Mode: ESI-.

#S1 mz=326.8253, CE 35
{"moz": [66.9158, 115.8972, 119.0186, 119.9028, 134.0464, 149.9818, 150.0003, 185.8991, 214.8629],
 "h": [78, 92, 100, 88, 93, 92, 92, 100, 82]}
Reads as inorganic or metal-containing ion. Estimated probability 0.65. Observed at 20.4 min.

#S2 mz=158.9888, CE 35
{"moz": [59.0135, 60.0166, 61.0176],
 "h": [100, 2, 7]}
Candidate ion formulas, none certain: C3H8ClO3S-, score 0.11. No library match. Observed at 15.1 min.

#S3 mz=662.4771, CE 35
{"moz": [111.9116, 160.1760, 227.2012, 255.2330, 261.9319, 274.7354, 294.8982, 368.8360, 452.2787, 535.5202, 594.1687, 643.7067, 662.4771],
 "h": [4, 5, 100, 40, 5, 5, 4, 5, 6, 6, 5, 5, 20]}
Ion C35H69NO8P-, likely [M-H]- of C35H70NO8P; structure open. This scan alone may not settle the call. Estimated probability 0.84. Observed at 19.7 min.

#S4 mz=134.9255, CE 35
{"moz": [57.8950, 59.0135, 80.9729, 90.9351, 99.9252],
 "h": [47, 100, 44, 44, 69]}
Reads as inorganic or metal-containing ion. Estimated probability 0.65. The spectrum may be mixed. Observed at 20.2 min.

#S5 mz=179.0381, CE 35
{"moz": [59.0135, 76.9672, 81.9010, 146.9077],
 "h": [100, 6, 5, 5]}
Ion C6H11O4S-, likely [M-H]- of C6H12O4S; structure open. This scan alone may not settle the call. Estimated probability 0.83. Observed at 16.8 min.

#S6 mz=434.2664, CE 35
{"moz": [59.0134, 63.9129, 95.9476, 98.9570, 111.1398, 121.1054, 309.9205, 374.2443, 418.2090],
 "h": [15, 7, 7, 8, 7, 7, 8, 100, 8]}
Neutral losses: C2H4O2 to 374.2443. Ion C23H36N3O5-, likely [M+CH3COO]- of C21H33N3O3; structure open. This scan alone may not settle the call. Estimated probability 0.73. Observed at 19.3 min.
Possible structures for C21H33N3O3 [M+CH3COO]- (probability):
CC(C)(C)C(=O)Nc1cc(NC(=O)C(C)(C)C)cc(NC(=O)C(C)(C)C)c1: 0.35
N-[3,5-bis(3-methylbutanoylamino)phenyl]-3-methylbutanamide, CC(C)CC(=O)Nc1cc(NC(=O)CC(C)C)cc(NC(=O)CC(C)C)c1: 0.03
not listed: 0.62

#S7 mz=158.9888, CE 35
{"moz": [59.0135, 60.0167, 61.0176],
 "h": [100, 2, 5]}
Candidate ion formulas, none certain: C3H8ClO3S-, score 0.10. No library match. Observed at 22.9 min.

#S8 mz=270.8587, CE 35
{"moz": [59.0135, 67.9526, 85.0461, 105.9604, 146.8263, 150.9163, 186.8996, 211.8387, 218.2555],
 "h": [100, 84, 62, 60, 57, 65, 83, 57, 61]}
Reads as inorganic or metal-containing ion. Estimated probability 0.65. Observed at 18.8 min.

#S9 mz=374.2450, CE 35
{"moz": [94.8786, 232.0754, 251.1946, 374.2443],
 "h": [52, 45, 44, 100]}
Tentative composition C21H32N3O3-. Another ion of the same compound would help confirm this. Some main peaks are unassigned, so the spectrum may be mixed. Observed at 16.5 min.

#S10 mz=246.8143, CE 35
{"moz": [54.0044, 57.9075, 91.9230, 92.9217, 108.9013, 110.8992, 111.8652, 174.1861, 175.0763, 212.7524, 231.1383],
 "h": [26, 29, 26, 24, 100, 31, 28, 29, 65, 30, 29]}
Reads as inorganic or metal-containing ion. Estimated probability 0.65. The spectrum may be mixed. Observed at 20.0 min.

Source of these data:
Sample origin: Vibrio cholerae
Instrument: Thermo Fusion Orbitrap
Strain: N16961 background
Method: hilic neg
Material: bacterial cells
This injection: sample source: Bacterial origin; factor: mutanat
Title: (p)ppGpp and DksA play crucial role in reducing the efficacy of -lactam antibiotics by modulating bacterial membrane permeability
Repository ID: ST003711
